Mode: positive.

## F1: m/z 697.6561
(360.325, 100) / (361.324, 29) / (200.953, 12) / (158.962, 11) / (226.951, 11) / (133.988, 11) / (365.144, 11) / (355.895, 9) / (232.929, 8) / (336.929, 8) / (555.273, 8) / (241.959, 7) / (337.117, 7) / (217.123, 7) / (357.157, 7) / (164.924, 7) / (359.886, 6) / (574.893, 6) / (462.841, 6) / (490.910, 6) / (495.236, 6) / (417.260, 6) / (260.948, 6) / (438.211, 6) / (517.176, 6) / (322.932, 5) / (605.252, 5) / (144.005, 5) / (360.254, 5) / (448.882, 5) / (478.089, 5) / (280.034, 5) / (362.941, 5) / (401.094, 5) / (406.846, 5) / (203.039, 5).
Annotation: Ion formula probably C44H86N2NaO2+. This scan alone may not settle the call. Elutes at 385 s.

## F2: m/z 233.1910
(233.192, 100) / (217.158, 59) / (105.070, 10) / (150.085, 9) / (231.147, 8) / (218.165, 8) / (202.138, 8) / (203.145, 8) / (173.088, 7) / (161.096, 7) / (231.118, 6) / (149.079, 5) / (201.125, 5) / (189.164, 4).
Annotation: Formula candidates: C16H25O+, score 0.25. Fragments with one fitting formula: 105.070 C8H9+. Elutes at 386 s.

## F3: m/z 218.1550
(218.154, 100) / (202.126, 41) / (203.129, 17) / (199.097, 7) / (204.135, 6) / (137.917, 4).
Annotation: Ion formula probably C14H20NO+. This scan alone may not settle the call. Elutes at 386 s.

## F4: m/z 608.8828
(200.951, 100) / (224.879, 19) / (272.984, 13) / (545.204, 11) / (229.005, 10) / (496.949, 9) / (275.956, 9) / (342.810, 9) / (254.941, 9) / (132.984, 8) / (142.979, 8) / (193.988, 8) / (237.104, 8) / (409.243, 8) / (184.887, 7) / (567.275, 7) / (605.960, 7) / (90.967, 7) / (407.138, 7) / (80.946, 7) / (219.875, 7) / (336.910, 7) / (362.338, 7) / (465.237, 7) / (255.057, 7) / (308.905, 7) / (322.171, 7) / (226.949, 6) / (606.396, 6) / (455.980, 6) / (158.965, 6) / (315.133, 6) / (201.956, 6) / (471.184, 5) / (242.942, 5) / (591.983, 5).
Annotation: Reads as inorganic or metal-containing ion. Elutes at 388 s.

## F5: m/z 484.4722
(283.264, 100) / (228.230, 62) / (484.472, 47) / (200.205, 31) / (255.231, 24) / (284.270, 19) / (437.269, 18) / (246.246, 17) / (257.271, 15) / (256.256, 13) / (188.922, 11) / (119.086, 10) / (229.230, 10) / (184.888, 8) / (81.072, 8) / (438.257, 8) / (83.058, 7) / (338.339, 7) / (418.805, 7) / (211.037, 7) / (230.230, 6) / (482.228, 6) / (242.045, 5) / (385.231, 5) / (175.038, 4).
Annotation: The ion is C30H62NO3+. This scan alone may not settle the call. Elutes at 398 s.

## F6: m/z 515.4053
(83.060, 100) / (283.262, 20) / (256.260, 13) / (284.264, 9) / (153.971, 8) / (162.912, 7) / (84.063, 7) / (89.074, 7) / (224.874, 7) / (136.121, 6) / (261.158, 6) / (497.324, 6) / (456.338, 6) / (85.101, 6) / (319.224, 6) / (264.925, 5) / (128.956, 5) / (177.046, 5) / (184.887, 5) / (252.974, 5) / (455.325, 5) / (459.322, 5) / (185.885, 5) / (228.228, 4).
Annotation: Formula candidates: C28H55N2O6+, score 0.15. Fragments with one fitting formula: 85.101 C6H13+, 83.060 C4H7N2+. Elutes at 400 s.

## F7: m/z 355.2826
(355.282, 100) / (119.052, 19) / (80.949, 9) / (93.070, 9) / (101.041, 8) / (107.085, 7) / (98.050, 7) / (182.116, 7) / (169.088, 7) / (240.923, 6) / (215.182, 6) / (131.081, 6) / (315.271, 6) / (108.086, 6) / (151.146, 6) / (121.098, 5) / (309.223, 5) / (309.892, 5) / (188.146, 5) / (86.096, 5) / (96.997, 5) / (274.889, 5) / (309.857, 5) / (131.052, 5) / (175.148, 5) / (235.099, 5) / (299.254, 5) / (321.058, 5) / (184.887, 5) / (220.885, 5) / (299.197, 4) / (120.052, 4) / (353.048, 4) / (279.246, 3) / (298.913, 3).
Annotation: Fragments with one fitting formula: 131.081 C5H11N2O2+, 107.085 C8H11+, 93.070 C7H9+, 86.096 C5H12N+. Elutes at 401 s.

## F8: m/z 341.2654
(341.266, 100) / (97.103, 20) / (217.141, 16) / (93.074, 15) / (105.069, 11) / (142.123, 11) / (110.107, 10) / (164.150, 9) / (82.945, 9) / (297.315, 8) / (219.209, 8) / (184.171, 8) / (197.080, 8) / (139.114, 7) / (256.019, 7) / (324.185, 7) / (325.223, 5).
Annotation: Fragments with one fitting formula: 105.069 C8H9+. Elutes at 403 s.

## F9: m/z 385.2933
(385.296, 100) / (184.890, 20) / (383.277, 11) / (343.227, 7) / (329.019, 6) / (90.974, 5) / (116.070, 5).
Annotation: Reads as siloxane background ion. This scan alone may not settle the call. Elutes at 403 s.

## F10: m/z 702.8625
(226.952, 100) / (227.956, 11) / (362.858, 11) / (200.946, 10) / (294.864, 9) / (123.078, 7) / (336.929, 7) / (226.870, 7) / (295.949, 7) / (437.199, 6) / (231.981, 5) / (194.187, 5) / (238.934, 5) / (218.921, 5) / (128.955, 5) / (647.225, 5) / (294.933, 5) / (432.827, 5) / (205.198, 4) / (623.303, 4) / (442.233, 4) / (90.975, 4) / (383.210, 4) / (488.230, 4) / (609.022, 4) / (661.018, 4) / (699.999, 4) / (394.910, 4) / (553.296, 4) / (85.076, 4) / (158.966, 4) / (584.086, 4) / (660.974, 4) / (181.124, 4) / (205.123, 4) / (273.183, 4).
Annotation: Probably not a sample metabolite as such: salt cluster ion, C7H14O21P2Na9+. This scan alone may not settle the call. Elutes at 404 s.

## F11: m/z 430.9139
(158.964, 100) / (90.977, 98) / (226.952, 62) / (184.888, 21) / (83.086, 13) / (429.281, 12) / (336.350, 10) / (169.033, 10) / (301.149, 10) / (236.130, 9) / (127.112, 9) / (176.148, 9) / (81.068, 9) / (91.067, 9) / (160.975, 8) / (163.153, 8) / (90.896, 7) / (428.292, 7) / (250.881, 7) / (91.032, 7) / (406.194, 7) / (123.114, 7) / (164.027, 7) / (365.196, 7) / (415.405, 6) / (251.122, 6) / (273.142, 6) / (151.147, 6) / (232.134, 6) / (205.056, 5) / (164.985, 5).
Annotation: Reads as inorganic or metal-containing ion. Elutes at 407 s.

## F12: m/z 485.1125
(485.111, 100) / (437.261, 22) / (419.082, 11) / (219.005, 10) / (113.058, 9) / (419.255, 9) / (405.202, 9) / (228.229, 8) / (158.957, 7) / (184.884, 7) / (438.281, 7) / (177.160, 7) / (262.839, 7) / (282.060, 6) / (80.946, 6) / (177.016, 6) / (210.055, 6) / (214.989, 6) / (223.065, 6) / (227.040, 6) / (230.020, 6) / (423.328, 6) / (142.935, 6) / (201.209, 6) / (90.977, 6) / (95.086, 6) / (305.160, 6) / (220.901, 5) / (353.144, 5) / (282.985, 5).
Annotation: Ion formula probably C23H21F3N2NaO3S+. This ion alone may not settle the call. Elutes at 408 s.

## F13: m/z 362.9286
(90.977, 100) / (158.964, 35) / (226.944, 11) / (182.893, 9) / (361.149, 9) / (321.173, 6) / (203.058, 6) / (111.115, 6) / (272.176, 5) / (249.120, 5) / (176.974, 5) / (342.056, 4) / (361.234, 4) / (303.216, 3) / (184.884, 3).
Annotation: Reads as inorganic or metal-containing ion. Elutes at 410 s.

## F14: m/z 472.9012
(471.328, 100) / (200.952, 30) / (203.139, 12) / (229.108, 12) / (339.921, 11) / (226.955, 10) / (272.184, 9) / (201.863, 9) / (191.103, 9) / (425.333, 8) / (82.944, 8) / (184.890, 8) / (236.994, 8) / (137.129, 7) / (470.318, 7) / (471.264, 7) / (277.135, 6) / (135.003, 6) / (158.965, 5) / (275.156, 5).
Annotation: Reads as inorganic or metal-containing ion. This scan alone may not settle the call. Elutes at 412 s.

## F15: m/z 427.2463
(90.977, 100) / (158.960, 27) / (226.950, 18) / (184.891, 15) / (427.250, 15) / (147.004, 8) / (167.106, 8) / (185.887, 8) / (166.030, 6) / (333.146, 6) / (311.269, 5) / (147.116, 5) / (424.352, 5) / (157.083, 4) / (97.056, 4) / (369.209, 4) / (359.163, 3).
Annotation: Ion formula probably C24H36NaO5+. This scan alone may not settle the call. Some main peaks are unassigned, so the spectrum may be mixed. Elutes at 412 s.

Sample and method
Species: Clostridiales bacterium oral taxon 876
Instrument: maXis
Medium: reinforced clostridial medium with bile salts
Time: 72 h anaerobic incubation
Material: bacterial culture
Method: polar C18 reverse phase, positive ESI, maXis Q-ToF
Extract: methanol
Strain: Clostridiales sp. F0540
Title: Human-associated bacteria cultured with bile acids
